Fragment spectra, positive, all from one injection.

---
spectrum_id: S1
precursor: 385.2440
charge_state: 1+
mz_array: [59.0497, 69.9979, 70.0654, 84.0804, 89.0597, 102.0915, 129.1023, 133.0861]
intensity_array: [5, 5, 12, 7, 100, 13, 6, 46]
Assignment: Candidate ion formulas, none certain: C18H33N4O5+ (score 0.74, explains 93%). Top candidate: [M+H]+ of C18H32N4O5. Under C18H33N4O5+: peaks explained: 129.1023 C6H13N2O+, 102.0915 C5H12NO+, 84.0804 C5H10N+, 70.0654 C4H8N+, 59.0497 C3H7O+. Retention 163 s.

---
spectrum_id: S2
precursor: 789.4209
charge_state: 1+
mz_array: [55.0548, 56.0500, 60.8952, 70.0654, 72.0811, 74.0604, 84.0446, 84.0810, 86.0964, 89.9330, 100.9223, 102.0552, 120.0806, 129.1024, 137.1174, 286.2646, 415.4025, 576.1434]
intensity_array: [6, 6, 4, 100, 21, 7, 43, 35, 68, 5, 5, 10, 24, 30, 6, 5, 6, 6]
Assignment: By mass alone: 129.1024 C6H13N2O+, 120.0806 C8H10N+, 102.0552 C4H8NO2+, 86.0964 C5H12N+, 84.0810 C5H10N+, 84.0446 C4H6NO+, 74.0604 C3H8NO+, 72.0811 C4H10N+, 70.0654 C4H8N+, 56.0500 C3H6N+, 55.0548 C4H7+. Possible markers: 120.0806 (phenylalanine immonium), 86.0964 (leucine or isoleucine immonium), 84.0810 (lysine or pipecolate immonium). Retention 218 s.

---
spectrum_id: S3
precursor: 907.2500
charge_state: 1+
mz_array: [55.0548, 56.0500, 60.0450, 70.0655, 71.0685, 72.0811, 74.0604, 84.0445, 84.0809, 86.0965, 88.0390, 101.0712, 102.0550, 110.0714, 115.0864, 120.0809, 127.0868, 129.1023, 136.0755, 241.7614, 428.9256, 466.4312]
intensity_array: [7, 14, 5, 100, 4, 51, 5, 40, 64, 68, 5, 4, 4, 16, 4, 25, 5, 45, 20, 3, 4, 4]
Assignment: By mass alone: 136.0755 C8H10NO+, 129.1023 C6H13N2O+, 120.0809 C8H10N+, 110.0714 C5H8N3+, 86.0965 C5H12N+, 84.0809 C5H10N+, 84.0445 C4H6NO+, 74.0604 C3H8NO+, 72.0811 C4H10N+, 70.0655 C4H8N+, 56.0500 C3H6N+, 55.0548 C4H7+. Possible markers: 136.0755 (tyrosine immonium), 120.0809 (phenylalanine immonium), 110.0714 (histidine immonium). Retention 242 s.

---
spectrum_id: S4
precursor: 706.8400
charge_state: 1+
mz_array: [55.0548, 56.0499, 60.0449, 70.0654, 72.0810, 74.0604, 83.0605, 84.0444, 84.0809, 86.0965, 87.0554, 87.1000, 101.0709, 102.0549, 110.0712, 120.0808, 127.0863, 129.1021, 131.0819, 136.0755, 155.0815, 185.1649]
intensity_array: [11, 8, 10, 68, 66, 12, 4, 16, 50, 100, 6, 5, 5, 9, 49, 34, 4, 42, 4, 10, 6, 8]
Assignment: By mass alone: 155.0815 C7H11N2O2+, 136.0755 C8H10NO+, 129.1021 C6H13N2O+, 120.0808 C8H10N+, 110.0712 C5H8N3+, 102.0549 C4H8NO2+, 87.0554 C3H7N2O+, 86.0965 C5H12N+, 84.0809 C5H10N+, 84.0444 C4H6NO+, 74.0604 C3H8NO+, 72.0810 C4H10N+, 70.0654 C4H8N+, 60.0449 C2H6NO+, 56.0499 C3H6N+, 55.0548 C4H7+. Possible markers: 120.0808 (phenylalanine immonium), 110.0712 (histidine immonium), 86.0965 (leucine or isoleucine immonium). Retention 269 s.

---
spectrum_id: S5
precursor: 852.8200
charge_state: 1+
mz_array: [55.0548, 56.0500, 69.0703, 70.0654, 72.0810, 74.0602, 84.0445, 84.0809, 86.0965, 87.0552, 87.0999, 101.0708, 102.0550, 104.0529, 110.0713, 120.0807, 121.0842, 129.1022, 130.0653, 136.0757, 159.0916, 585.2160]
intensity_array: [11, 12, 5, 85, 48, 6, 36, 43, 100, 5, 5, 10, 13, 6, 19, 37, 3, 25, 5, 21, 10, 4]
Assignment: By mass alone: 159.0916 C10H11N2+, 136.0757 C8H10NO+, 129.1022 C6H13N2O+, 120.0807 C8H10N+, 110.0713 C5H8N3+, 102.0550 C4H8NO2+, 101.0708 C4H9N2O+, 87.0552 C3H7N2O+, 86.0965 C5H12N+, 84.0809 C5H10N+, 84.0445 C4H6NO+, 74.0602 C3H8NO+, 72.0810 C4H10N+, 70.0654 C4H8N+, 69.0703 C5H9+, 56.0500 C3H6N+, 55.0548 C4H7+. Possible markers: 136.0757 (tyrosine immonium), 120.0807 (phenylalanine immonium), 110.0713 (histidine immonium). Retention 295 s.

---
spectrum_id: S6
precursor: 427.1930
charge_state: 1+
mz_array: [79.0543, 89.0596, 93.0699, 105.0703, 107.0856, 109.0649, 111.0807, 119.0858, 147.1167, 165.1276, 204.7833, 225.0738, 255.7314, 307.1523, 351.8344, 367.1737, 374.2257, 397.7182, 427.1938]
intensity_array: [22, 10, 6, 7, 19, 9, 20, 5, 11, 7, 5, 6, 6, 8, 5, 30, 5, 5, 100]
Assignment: Likely formula C19H32O9 ([M+Na]+, ion C19H32NaO9+). A better scan would help confirm this. Retention 250 s.
Peaks:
  427.1938 C19H32NaO9+ precursor
  367.1737 C17H28NaO7+ loss of C2H4O2
  307.1523 C15H24NaO5+
  225.0738 C9H14NaO5+
  165.1276 C11H17O+
  147.1167 C11H15+
  119.0858 C9H11+
  111.0807 C7H11O+
  109.0649 C7H9O+
  107.0856 C8H11+
  105.0703 C8H9+
  93.0699 C7H9+
  89.0596 C4H9O2+
  79.0543 C6H7+

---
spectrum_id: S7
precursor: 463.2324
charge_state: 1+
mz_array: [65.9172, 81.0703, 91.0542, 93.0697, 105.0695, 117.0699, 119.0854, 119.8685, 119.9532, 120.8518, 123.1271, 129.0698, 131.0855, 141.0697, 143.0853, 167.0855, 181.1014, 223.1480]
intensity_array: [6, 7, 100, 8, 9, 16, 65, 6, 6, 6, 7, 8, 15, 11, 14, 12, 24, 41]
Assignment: Ion formula probably C25H35O8+. Retention 367 s.
Peaks:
  223.1480 C17H19+
  181.1014 C14H13+
  167.0855 C13H11+
  143.0853 C11H11+
  141.0697 C11H9+
  131.0855 C10H11+
  129.0698 C10H9+
  119.0854 C9H11+
  117.0699 C9H9+
  105.0695 C8H9+
  93.0697 C7H9+
  91.0542 C7H7+
  81.0703 C6H9+

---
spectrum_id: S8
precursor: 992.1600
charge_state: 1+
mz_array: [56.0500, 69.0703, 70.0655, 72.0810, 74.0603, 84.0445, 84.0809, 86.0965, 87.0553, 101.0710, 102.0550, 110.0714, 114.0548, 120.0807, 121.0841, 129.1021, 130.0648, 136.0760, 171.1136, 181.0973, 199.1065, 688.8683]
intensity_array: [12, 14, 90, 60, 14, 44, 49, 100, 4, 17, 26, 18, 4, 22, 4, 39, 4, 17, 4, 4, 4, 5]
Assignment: By mass alone: 136.0760 C8H10NO+, 129.1021 C6H13N2O+, 120.0807 C8H10N+, 110.0714 C5H8N3+, 102.0550 C4H8NO2+, 101.0710 C4H9N2O+, 86.0965 C5H12N+, 84.0809 C5H10N+, 84.0445 C4H6NO+, 74.0603 C3H8NO+, 72.0810 C4H10N+, 70.0655 C4H8N+, 69.0703 C5H9+, 56.0500 C3H6N+. Possible markers: 136.0760 (tyrosine immonium), 120.0807 (phenylalanine immonium), 110.0714 (histidine immonium). Retention 251 s.

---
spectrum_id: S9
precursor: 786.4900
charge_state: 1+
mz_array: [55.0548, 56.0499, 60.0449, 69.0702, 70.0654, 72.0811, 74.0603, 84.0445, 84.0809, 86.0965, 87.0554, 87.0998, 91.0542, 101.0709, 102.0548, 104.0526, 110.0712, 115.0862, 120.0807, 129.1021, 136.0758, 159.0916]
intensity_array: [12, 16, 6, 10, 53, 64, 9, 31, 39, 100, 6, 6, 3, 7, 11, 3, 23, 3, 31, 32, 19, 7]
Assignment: By mass alone: 159.0916 C10H11N2+, 136.0758 C8H10NO+, 129.1021 C6H13N2O+, 120.0807 C8H10N+, 110.0712 C5H8N3+, 102.0548 C4H8NO2+, 101.0709 C4H9N2O+, 87.0554 C3H7N2O+, 86.0965 C5H12N+, 84.0809 C5H10N+, 84.0445 C4H6NO+, 74.0603 C3H8NO+, 72.0811 C4H10N+, 70.0654 C4H8N+, 69.0702 C5H9+, 60.0449 C2H6NO+, 56.0499 C3H6N+, 55.0548 C4H7+. Possible markers: 136.0758 (tyrosine immonium), 120.0807 (phenylalanine immonium), 110.0712 (histidine immonium). Retention 282 s.

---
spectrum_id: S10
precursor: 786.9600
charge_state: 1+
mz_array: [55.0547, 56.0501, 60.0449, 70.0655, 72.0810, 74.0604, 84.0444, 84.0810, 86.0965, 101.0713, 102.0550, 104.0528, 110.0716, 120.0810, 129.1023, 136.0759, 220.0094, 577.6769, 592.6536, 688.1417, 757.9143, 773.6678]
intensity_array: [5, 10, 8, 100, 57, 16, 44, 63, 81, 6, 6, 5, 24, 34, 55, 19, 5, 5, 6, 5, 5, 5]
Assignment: By mass alone: 136.0759 C8H10NO+, 129.1023 C6H13N2O+, 120.0810 C8H10N+, 102.0550 C4H8NO2+, 101.0713 C4H9N2O+, 86.0965 C5H12N+, 84.0810 C5H10N+, 84.0444 C4H6NO+, 74.0604 C3H8NO+, 72.0810 C4H10N+, 70.0655 C4H8N+, 60.0449 C2H6NO+, 56.0501 C3H6N+, 55.0547 C4H7+. Possible markers: 136.0759 (tyrosine immonium), 120.0810 (phenylalanine immonium), 86.0965 (leucine or isoleucine immonium). Retention 240 s.

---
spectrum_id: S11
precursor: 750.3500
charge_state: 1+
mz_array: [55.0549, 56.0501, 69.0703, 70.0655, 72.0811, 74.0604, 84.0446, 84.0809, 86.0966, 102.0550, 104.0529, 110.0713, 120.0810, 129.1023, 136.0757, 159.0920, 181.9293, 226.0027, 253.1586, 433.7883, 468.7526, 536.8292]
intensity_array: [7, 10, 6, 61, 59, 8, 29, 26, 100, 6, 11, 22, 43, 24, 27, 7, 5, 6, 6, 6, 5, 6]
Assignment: By mass alone: 159.0920 C10H11N2+, 136.0757 C8H10NO+, 129.1023 C6H13N2O+, 120.0810 C8H10N+, 110.0713 C5H8N3+, 102.0550 C4H8NO2+, 86.0966 C5H12N+, 84.0809 C5H10N+, 84.0446 C4H6NO+, 74.0604 C3H8NO+, 72.0811 C4H10N+, 70.0655 C4H8N+, 69.0703 C5H9+, 56.0501 C3H6N+, 55.0549 C4H7+. Possible markers: 136.0757 (tyrosine immonium), 120.0810 (phenylalanine immonium), 110.0713 (histidine immonium). Retention 323 s.

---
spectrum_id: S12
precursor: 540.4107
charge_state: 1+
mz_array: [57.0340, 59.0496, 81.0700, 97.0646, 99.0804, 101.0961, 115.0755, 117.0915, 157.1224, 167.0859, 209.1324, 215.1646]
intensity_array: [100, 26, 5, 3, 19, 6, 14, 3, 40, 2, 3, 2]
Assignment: Likely formula C27H54O9 ([M+NH4]+, ion C27H58NO9+). Likely class: Organooxygen compounds. Retention 362 s.
Peaks:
  157.1224 C9H17O2+
  115.0755 C6H11O2+
  101.0961 C6H13O+
  99.0804 C6H11O+
  81.0700 C6H9+
  59.0496 C3H7O+
  57.0340 C3H5O+
Possible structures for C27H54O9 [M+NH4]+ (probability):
  C=CCOCC(C)OCC(C)OCC(C)OCC(C)OCC(C)OCC(C)OCC(C)OCC(C)O (in silico), p=0.19
  C=CCOC(C)COC(C)COC(C)COC(C)COC(C)COC(C)COC(C)COC(C)CO (in silico), p=0.03
  something else, p=0.78

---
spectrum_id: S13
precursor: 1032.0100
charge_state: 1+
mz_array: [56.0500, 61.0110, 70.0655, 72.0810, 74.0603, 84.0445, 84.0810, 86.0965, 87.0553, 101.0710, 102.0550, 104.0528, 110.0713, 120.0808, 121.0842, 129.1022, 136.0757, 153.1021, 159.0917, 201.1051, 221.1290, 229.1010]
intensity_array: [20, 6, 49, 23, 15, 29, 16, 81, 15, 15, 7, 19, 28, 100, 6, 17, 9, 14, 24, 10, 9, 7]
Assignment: By mass alone: 159.0917 C10H11N2+, 153.1021 C8H13N2O+, 136.0757 C8H10NO+, 129.1022 C6H13N2O+, 120.0808 C8H10N+, 110.0713 C5H8N3+, 102.0550 C4H8NO2+, 101.0710 C4H9N2O+, 87.0553 C3H7N2O+, 86.0965 C5H12N+, 84.0810 C5H10N+, 84.0445 C4H6NO+, 74.0603 C3H8NO+, 72.0810 C4H10N+, 70.0655 C4H8N+, 56.0500 C3H6N+. Possible markers: 159.0917 (tryptophan immonium), 120.0808 (phenylalanine immonium), 110.0713 (histidine immonium). Retention 268 s.

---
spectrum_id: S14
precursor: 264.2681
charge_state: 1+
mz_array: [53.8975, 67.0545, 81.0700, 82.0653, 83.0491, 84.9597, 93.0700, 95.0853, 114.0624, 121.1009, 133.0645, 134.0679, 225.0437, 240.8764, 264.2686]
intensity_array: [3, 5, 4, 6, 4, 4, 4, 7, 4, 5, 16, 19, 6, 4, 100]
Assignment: Composition C18H34N+; not identified further. This ion alone may not settle the call. Retention 353 s.

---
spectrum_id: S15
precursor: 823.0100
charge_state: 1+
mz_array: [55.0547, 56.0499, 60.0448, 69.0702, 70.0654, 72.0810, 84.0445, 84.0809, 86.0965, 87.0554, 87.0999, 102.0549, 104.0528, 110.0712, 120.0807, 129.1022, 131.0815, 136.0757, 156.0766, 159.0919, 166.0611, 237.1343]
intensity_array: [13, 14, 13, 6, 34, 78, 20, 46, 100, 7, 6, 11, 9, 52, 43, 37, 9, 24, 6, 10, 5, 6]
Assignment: By mass alone: 159.0919 C10H11N2+, 156.0766 C6H10N3O2+, 136.0757 C8H10NO+, 131.0815 C5H11N2O2+, 129.1022 C6H13N2O+, 120.0807 C8H10N+, 110.0712 C5H8N3+, 102.0549 C4H8NO2+, 87.0554 C3H7N2O+, 86.0965 C5H12N+, 84.0809 C5H10N+, 84.0445 C4H6NO+, 72.0810 C4H10N+, 70.0654 C4H8N+, 69.0702 C5H9+, 60.0448 C2H6NO+, 56.0499 C3H6N+, 55.0547 C4H7+. Possible markers: 136.0757 (tyrosine immonium), 120.0807 (phenylalanine immonium), 110.0712 (histidine immonium). Retention 279 s.

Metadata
Species: Mus musculus
Acquired on: Q Exactive
Preparation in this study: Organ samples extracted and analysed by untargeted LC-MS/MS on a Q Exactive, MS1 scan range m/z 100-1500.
Material: brain
Sex: female
Study: ABX 3D Mouse Plates 22-28
Keywords: 3DMouse
